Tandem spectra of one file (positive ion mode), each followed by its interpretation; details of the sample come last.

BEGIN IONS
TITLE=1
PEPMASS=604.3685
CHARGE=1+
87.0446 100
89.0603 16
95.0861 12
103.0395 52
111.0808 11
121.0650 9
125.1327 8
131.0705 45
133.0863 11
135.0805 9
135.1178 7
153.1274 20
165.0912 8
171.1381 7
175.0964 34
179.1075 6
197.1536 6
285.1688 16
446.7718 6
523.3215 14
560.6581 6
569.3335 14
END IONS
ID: Fragment formulas: 175.0964 C8H15O4+, 131.0705 C6H11O3+, 103.0395 C4H7O3+, 87.0446 C4H7O2+. Likely formula C30H50O11 ([M+NH4]+, ion C30H54NO11+). RT = 9.4 min

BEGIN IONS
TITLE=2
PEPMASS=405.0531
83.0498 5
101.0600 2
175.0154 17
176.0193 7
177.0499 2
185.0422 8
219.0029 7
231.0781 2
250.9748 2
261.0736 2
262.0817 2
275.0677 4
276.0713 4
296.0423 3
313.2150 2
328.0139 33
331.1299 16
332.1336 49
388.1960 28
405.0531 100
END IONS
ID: Fragments: 219.0029 C12H8ClS+, 185.0422 C12H9S+. Likely formula C24H18ClS2 ([M]+, ion C24H18ClS2+). RT = 9.5 min

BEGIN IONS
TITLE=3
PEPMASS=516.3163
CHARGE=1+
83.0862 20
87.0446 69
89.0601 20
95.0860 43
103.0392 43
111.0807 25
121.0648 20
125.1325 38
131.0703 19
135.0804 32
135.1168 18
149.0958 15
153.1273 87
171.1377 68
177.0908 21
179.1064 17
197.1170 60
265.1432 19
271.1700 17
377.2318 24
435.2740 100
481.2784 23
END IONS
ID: Fragment formulas: 435.2740 C25H39O6+, 153.1273 C10H17O+, 87.0446 C4H7O2+. Likely formula C26H42O9 ([M+NH4]+, ion C26H46NO9+). RT = 9.4 min

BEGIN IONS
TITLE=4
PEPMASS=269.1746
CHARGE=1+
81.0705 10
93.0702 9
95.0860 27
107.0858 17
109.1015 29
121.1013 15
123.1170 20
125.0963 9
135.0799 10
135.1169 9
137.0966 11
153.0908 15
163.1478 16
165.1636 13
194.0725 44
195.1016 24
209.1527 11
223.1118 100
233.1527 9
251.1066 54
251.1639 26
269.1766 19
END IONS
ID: Main product ions: 251.1639 C15H23O3+, 195.1016 C11H15O3+, 109.1015 C8H13+, 95.0860 C7H11+. The ion is C15H25O4+. RT = 9.3 min

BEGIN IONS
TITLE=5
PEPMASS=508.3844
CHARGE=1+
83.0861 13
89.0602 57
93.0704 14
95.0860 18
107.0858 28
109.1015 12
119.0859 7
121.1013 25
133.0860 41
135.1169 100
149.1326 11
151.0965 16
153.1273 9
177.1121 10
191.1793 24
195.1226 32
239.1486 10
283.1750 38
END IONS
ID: Peaks explained: 283.1750 C12H27O7+, 195.1226 C8H19O5+, 135.1169 C10H15+, 133.0860 C6H13O3+, 107.0858 C8H11+, 89.0602 C4H9O2+. Likely formula C26H50O8 ([M+NH4]+, ion C26H54NO8+). RT = 9.7 min

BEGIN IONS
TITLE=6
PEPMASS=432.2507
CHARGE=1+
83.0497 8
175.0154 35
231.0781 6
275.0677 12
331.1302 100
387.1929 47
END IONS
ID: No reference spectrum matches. Formula candidates: C21H39NO6P+ 0.61. The first would be C21H38NO6P as [M+H]+. Assuming C21H39NO6P+: assigned ions: 387.1929 C19H32O6P+, 331.1302 C15H24O6P+, 275.0677 C11H16O6P+, 175.0154 C6H8O4P+. Mass differences fit C2H7N to 387.1929. RT = 9.5 min

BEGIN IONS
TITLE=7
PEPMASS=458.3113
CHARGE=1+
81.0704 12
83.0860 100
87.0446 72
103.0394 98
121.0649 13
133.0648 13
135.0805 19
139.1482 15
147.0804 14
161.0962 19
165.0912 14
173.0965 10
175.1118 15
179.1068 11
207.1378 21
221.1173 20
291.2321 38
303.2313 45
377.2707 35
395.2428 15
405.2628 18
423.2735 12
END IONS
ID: Peaks explained: 291.2321 C19H31O2+, 103.0394 C4H7O3+, 87.0446 C4H7O2+, 83.0860 C6H11+. Likely formula C24H40O7 ([M+NH4]+, ion C24H44NO7+). RT = 9.4 min

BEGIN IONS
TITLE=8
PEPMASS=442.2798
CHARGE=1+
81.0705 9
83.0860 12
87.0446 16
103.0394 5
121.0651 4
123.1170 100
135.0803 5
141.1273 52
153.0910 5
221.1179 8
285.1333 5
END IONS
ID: Peaks explained: 141.1273 C9H17O+, 123.1170 C9H15+, 87.0446 C4H7O2+. Likely formula C23H36O7 ([M+NH4]+, ion C23H40NO7+). RT = 9.4 min

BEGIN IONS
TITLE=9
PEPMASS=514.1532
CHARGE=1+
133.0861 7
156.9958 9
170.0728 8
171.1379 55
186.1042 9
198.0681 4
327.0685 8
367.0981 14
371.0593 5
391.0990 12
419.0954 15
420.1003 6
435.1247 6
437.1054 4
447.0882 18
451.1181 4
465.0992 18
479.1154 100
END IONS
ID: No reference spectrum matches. No confident formula. Low-mass fragments fit 171.1379 C10H19O2+, 133.0861 C6H13O3+. RT = 9.3 min

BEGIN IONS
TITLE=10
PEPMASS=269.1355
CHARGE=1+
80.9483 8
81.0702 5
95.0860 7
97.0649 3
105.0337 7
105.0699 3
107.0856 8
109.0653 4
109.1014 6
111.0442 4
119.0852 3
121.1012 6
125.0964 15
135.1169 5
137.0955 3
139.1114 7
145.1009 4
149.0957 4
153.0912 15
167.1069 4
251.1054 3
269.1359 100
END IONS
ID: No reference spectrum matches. No confident formula. Low-mass fragments fit 125.0964 C8H13O+, 109.1014 C8H13+, 107.0856 C8H11+, 105.0699 C8H9+, 97.0649 C6H9O+, 95.0860 C7H11+, 81.0702 C6H9+. RT = 9.2 min

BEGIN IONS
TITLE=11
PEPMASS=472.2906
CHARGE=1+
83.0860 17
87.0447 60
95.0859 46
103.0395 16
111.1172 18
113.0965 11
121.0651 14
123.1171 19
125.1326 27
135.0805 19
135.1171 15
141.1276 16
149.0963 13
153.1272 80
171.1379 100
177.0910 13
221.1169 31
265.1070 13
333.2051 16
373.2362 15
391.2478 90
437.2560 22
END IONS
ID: Main product ions: 391.2478 C23H35O5+, 171.1379 C10H19O2+. Likely formula C24H38O8 ([M+NH4]+, ion C24H42NO8+). RT = 9.3 min

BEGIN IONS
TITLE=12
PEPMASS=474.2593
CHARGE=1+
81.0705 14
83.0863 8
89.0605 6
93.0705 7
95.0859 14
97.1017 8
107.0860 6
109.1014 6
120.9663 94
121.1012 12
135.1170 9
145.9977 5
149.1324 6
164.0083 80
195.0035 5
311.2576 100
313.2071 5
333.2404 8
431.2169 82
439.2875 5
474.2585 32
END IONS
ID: Peaks explained: 431.2169 C19H37NaO7P+, 164.0083 C2H8NNaO4P+, 81.0705 C6H9+. The ion is C21H42NNaO7P+. Likely class: Glycerophospholipids. RT = 9.7 min

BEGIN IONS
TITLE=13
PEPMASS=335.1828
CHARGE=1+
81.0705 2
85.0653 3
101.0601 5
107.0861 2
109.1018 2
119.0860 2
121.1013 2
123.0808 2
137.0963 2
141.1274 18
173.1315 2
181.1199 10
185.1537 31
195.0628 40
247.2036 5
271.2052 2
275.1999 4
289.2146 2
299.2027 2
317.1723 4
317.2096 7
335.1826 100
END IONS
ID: Main product ions: 195.0628 C8H12NaO4+, 185.1537 C11H21O2+. Likely formula C17H28O5 ([M+Na]+, ion C17H28NaO5+). RT = 9.7 min

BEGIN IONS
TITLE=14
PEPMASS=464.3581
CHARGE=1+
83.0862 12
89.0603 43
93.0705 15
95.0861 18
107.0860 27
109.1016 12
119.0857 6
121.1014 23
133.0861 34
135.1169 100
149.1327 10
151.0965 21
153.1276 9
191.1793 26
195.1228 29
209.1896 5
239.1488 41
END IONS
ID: Likely formula C24H46O7 ([M+NH4]+, ion C24H50NO7+). This scan alone may not settle the call. RT = 9.7 min

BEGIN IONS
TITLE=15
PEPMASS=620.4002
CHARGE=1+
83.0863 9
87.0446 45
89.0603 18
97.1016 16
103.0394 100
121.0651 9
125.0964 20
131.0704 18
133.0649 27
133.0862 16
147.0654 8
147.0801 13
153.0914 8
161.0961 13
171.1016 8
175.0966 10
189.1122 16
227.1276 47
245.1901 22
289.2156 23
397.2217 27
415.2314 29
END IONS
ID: Peaks explained: 245.1901 C17H25O+, 227.1276 C12H19O4+, 133.0649 C9H9O+, 125.0964 C8H13O+, 103.0394 C4H7O3+, 87.0446 C4H7O2+. Likely formula C31H54O11 ([M+NH4]+, ion C31H58NO11+). RT = 9.6 min

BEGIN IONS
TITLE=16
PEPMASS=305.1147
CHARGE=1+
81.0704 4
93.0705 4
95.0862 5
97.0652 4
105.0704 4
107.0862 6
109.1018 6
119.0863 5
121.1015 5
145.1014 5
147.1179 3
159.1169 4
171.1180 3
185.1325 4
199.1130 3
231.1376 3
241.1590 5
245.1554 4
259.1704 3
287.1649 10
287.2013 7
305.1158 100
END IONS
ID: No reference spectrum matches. No confident formula. Low-mass fragments fit 145.1014 C11H13+, 121.1015 C9H13+, 119.0863 C9H11+, 109.1018 C8H13+, 107.0862 C8H11+, 105.0704 C8H9+, 95.0862 C7H11+, 81.0704 C6H9+. RT = 9.7 min

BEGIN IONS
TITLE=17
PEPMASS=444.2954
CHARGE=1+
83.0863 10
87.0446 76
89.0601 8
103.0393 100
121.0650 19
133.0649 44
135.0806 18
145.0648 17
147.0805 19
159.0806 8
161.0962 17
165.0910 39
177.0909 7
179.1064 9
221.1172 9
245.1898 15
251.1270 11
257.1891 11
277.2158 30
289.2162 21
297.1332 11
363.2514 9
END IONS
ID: Likely formula C23H38O7 ([M+NH4]+, ion C23H42NO7+). RT = 9.6 min

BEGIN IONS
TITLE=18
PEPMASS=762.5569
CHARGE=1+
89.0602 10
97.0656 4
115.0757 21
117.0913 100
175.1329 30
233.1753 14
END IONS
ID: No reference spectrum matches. No confident formula. Low-mass fragments fit 117.0913 C6H13O2+, 115.0757 C6H11O2+, 89.0602 C4H9O2+. RT = 9.5 min

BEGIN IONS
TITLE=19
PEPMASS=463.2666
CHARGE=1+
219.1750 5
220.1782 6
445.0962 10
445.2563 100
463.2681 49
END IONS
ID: Best ion formula, uncertain: C24H40NaO7+. RT = 9.4 min

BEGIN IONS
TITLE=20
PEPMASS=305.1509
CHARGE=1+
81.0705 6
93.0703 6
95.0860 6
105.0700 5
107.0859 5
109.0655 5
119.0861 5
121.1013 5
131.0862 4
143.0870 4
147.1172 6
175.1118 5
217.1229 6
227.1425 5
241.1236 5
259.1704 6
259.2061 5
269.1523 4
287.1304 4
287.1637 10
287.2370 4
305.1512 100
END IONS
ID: Likely formula C19H22O2 ([M+Na]+, ion C19H22NaO2+). Another ion of the same compound would help confirm this. RT = 9.6 min

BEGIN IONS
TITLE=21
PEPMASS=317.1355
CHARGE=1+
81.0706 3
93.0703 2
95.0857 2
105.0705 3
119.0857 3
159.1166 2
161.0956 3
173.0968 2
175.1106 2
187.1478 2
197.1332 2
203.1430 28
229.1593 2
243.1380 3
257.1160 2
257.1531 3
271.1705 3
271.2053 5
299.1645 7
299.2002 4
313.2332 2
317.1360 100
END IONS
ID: Best ion formula, uncertain: C16H22NaO5+. RT = 9.1 min

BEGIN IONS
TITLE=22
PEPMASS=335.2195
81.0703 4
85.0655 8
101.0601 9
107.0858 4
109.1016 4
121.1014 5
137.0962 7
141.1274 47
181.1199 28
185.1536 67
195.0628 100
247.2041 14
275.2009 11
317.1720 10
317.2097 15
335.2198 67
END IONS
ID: Best ion formula, uncertain: C18H32NaO4+. Another ion of the same compound would help confirm this. RT = 9.7 min

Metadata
Source given for the study: environmental samples
Acquired on: Q Exactive
Preparation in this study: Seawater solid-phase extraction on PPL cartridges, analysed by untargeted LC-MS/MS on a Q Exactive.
Material: coastal sea water DOM
Extract: PPL solid-phase extraction
Title: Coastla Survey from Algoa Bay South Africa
